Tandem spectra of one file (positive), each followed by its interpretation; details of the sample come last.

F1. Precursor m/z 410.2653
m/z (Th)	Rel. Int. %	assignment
410.264	6	C19H41NO6P+ precursor
392.255	6	C19H39NO5P+ (loss of H2O)
336.229	6	C16H35NO4P+ (loss of C3H6O2)
256.263	35	C16H34NO+
247.046	4
238.253	100	C16H32N+
213.042	7
203.021	10
199.026	6
189.005	23
185.010	5
174.990	7
158.995	12
155.010	11	C3H8O5P+
138.022	4
109.101	7	C8H13+
95.086	8	C7H11+
84.081	9	C5H10N+
83.086	5	C6H11+
81.070	8	C6H9+
69.070	5	C5H9+
61.040	5
Call: C19H41NO6P+; most likely C19H40NO6P as [M+H]+. No structure assigned. (p = 0.83). RT = 13.8 min

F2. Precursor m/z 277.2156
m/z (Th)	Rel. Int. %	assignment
277.216	100	C18H29O2+ precursor
231.942	50
213.931	28
156.991	29
149.132	28	C11H17+
147.117	17	C11H15+
135.117	42	C10H15+
133.975	74
133.101	23	C10H13+
121.101	37	C9H13+
115.964	65
111.081	23	C7H11O+
109.101	28	C8H13+
107.086	42	C8H11+
99.081	17	C6H11O+
95.086	36	C7H11+
93.070	52	C7H9+
83.086	24	C6H11+
81.070	40	C6H9+
79.055	21	C6H7+
69.070	23	C5H9+
67.055	29	C5H7+
Call: Ion formula C18H29O2+; adduct and structure open. (p = 1.00). RT = 13.8 min

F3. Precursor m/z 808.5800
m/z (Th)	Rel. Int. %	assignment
625.511	28
603.533	18
184.073	11
146.982	100	C2H5NaO4P+
109.101	5	C8H13+
95.086	7	C7H11+
86.097	33	C5H12N+
81.070	5	C6H9+
Call: Tentative composition C44H84NNaO8P+. (p = 0.77). RT = 13.8 min

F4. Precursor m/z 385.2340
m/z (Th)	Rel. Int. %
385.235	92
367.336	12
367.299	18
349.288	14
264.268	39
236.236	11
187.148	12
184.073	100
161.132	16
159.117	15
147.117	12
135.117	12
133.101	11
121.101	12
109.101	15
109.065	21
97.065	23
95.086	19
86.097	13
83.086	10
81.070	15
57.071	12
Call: Low-mass fragments fit 161.132 C12H17+, 159.117 C12H15+, 147.117 C11H15+, 135.117 C10H15+, 133.101 C10H13+, 121.101 C9H13+, 109.101 C8H13+, 109.065 C7H9O+, 97.065 C6H9O+, 95.086 C7H11+, 86.097 C5H12N+, 83.086 C6H11+, 81.070 C6H9+. RT = 13.8 min

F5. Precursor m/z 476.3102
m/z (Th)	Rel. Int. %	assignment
417.237	100	C19H39NaO6P+ (loss of C3H9N)
146.981	6	C2H5NaO4P+
104.107	68	C5H14NO+
86.097	18	C5H12N+
Call: Probably LPC O-14:0, C22H48NO6P, as [M+Na]+. (p = 0.83). RT = 13.8 min

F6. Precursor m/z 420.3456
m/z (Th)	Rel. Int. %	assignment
420.349	17	C26H46NO3+ precursor
402.376	12
376.259	9
374.305	9	C24H40NO2+ (loss of C2H6O)
339.161	11
338.168	13
300.289	41	C18H38NO2+
282.279	53	C18H36NO+
184.073	13
164.107	56	C10H14NO+
155.010	10
140.034	8	C6H6NO3+
109.101	9	C8H13+
105.070	17	C8H9+
95.086	17	C7H11+
83.086	8	C6H11+
81.070	10	C6H9+
71.086	13	C5H11+
69.071	10	C5H9+
67.055	9	C5H7+
60.045	100	C2H6NO+
57.071	9	C4H9+
Call: Tentative composition C26H46NO3+. (p = 0.78). RT = 13.8 min

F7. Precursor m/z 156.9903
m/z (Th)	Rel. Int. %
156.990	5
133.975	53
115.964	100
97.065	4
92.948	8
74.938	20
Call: Reads as inorganic or metal-containing ion. (p = 0.80). RT = 13.8 min

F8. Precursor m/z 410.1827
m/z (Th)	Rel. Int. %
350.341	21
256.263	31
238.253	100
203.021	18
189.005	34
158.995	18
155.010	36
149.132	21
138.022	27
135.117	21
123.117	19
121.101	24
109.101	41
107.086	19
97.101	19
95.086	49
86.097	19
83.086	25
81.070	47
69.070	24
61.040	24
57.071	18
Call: Low-mass fragments fit 149.132 C11H17+, 135.117 C10H15+, 123.117 C9H15+, 121.101 C9H13+, 109.101 C8H13+, 107.086 C8H11+, 97.101 C7H13+, 95.086 C7H11+, 86.097 C5H12N+, 83.086 C6H11+, 81.070 C6H9+. Often a marker: 86.097 (leucine or isoleucine immonium); isomers are possible. RT = 13.8 min

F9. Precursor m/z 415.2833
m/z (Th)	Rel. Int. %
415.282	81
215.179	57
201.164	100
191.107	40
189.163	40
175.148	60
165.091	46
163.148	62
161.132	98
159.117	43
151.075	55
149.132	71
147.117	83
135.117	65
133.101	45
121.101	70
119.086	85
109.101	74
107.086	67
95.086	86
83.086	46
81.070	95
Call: Low-mass fragments fit 163.148 C12H19+, 161.132 C12H17+, 159.117 C12H15+, 149.132 C11H17+, 147.117 C11H15+, 135.117 C10H15+, 133.101 C10H13+, 121.101 C9H13+, 119.086 C9H11+, 109.101 C8H13+, 107.086 C8H11+, 95.086 C7H11+, 83.086 C6H11+, 81.070 C6H9+. RT = 13.9 min

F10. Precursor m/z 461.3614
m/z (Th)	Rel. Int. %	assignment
425.344	14
419.216	71
401.207	12
367.300	22	C26H39O+ (loss of C3H10O3)
299.259	17	C18H35O3+
205.122	11	C13H17O2+
189.164	17	C14H21+
177.164	16	C13H21+
177.091	11	C11H13O2+
175.148	12	C13H19+
165.091	100	C10H13O2+
161.132	15	C12H17+
159.116	15	C12H15+
149.096	12	C10H13O+
135.117	14	C10H15+
123.117	15	C9H15+
121.101	14	C9H13+
109.101	25	C8H13+
97.065	12	C6H9O+
95.086	27	C7H11+
81.070	30	C6H9+
69.071	12	C5H9+
Call: Tentative composition C29H49O4+. (p = 0.84). RT = 13.9 min

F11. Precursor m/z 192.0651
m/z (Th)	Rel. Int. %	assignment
174.055	12	C10H8NO2+ (loss of H2O)
146.060	100	C9H8NO+ (loss of CH2O2)
146.030	4
135.117	5
128.019	7
Call: Tentative composition C10H10NO3+. The call may need more than this one scan. (p = 0.70). RT = 13.9 min

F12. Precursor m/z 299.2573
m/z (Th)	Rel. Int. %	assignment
299.258	100	C18H35O3+ precursor
281.225	7
149.133	6	C11H17+
147.116	4	C11H15+
137.133	6	C10H17+
135.117	8	C10H15+
123.117	12	C9H15+
121.101	6	C9H13+
111.117	9	C8H15+
109.101	18	C8H13+
107.086	6	C8H11+
97.101	13	C7H13+
95.086	32	C7H11+
85.102	22	C6H13+
83.086	18	C6H11+
81.070	20	C6H9+
71.086	29	C5H11+
69.070	20	C5H9+
67.055	8	C5H7+
57.071	34	C4H9+
57.034	8	C3H5O+
55.055	5	C4H7+
Call: A weak lead: MG 15:0, C18H36O4, [M+H-H2O]+. (p = 0.51). RT = 13.9 min

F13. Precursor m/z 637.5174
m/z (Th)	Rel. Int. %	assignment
357.278	43	C24H37O2+
355.263	100	C24H35O2+
247.169	22	C16H23O2+
245.153	20	C16H21O2+
215.180	13	C16H23+
213.163	15	C16H21+
184.073	27	C9H12O4+•
161.132	19	C12H17+
159.116	16	C12H15+
149.132	12	C11H17+
147.117	21	C11H15+
145.101	14	C11H13+
135.117	15	C10H15+
133.101	15	C10H13+
123.117	14	C9H15+
121.101	18	C9H13+
119.085	14	C9H11+
109.101	21	C8H13+
107.085	23	C8H11+
95.086	24	C7H11+
83.086	14	C6H11+
81.070	22	C6H9+
Call: Likely CCCCCC=CCC=CCCCCCCCC(=O)OC1CCC2(C)C(CCC3C2CC(O)C2(C)C(C(C)CCC(=O)O)CCC32)C1 or a close isomer (C42H70O5, [M+H-H2O]+). (p = 0.86). RT = 13.9 min.
Candidates for C42H70O5 [M+H-H2O]+, with the chance of each: CCCCCC=CCC=CCCCCCCCC(=O)OC1CCC2(C)C(CCC3C2CC(O)C2(C)C(C(C)CCC(=O)O)CCC32)C1 (33%) | CCCCCC=CCC=CCCCCCCCC(=O)OC1CCC2(C)C(C1)CC(O)C1C2CCC2(C)C(C(C)CCC(=O)O)CCC12 (in silico) (7%) | something else (60%)

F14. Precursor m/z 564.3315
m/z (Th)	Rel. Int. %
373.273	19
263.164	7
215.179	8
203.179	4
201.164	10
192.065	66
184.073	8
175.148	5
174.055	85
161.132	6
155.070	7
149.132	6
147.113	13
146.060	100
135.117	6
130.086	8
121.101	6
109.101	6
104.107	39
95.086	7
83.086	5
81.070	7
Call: Low-mass fragments fit 161.132 C12H17+, 155.070 C8H11O3+, 149.132 C11H17+, 147.113 C6H15N2O2+, 135.117 C10H15+, 130.086 C6H12NO2+, 121.101 C9H13+, 109.101 C8H13+, 104.107 C5H14NO+, 95.086 C7H11+, 81.070 C6H9+. Often a marker: 104.107 (choline); isomers are possible. Ranked ion formulas (unconfirmed): C34H46NO6+, score 0.45. RT = 13.9 min

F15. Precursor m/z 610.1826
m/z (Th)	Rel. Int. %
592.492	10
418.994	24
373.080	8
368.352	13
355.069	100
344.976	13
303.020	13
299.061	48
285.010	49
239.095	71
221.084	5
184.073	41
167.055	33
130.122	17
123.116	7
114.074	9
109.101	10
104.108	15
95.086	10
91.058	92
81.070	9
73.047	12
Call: Reads as siloxane background ion. (p = 0.95). RT = 13.9 min

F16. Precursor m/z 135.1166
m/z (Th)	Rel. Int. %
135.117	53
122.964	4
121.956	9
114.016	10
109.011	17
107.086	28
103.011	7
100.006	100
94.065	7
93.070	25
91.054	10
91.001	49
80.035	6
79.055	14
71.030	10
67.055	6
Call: Tentative composition C10H15+. Much of the strong signal is not assigned to this ion. RT = 13.9 min

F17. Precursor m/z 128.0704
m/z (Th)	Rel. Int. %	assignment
128.071	89	C6H10NO2+ precursor
111.117	10
110.060	6	C6H8NO+ (loss of H2O)
108.023	7
100.076	37	C5H10NO+ (loss of CO)
94.012	33
88.076	7
86.097	6
86.060	6	C4H8NO+ (loss of C2H2O)
85.007	100
84.045	7	C4H6NO+ (loss of C2H4O)
84.010	6
83.086	13
82.066	95	C5H8N+ (loss of CH2O2)
76.002	5
73.065	10	C4H9O+ (loss of C2HNO)
71.086	5
70.066	6	C4H8N+ (loss of C2H2O2)
69.070	34	C5H9+ (loss of CHNO2)
59.061	17
57.071	9	C4H9+ (loss of C2HNO2)
55.055	16	C4H7+ (loss of C2H3NO2)
Call: Ion formula C6H10NO2+; adduct and structure open. (p = 1.00). RT = 13.9 min

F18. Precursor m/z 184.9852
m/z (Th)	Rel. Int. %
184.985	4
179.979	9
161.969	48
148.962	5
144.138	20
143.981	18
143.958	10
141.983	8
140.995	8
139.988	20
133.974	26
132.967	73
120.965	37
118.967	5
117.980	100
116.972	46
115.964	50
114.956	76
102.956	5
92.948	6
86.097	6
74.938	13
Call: Reads as inorganic or metal-containing ion. (p = 0.80). RT = 13.9 min

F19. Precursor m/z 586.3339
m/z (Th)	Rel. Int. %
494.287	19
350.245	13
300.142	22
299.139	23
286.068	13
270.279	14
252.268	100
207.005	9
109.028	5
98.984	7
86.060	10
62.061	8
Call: Low-mass fragments fit 109.028 C6H5O2+, 86.060 C4H8NO+. RT = 13.9 min

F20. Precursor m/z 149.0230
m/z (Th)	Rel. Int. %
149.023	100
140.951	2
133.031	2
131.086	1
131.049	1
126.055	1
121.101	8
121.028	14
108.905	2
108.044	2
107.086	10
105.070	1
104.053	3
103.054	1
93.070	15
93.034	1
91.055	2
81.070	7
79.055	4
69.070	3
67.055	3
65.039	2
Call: Ion formula C8H5O3+; adduct and structure open. RT = 13.9 min

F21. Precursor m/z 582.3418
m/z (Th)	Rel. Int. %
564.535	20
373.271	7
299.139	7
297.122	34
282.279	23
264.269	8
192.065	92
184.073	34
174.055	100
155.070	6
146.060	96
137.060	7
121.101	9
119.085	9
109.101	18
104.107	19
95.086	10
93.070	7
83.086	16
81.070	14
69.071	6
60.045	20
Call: Low-mass fragments fit 155.070 C8H11O3+, 137.060 C8H9O2+, 121.101 C9H13+, 119.085 C9H11+, 109.101 C8H13+, 104.107 C5H14NO+, 93.070 C7H9+, 83.086 C6H11+, 81.070 C6H9+. Often a marker: 104.107 (choline); isomers are possible. RT = 13.9 min

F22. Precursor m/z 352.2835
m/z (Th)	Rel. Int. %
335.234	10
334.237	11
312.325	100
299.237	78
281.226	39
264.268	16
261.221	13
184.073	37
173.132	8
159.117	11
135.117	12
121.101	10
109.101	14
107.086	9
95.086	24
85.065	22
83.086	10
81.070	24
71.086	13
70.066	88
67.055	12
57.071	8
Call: Neutral losses: C3H9NO2 to 261.221. Low-mass fragments fit 135.117 C10H15+, 121.101 C9H13+, 109.101 C8H13+, 107.086 C8H11+, 95.086 C7H11+, 85.065 C5H9O+. RT = 13.9 min

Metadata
Species: Mus musculus
Treatment: high-fat diet
Study: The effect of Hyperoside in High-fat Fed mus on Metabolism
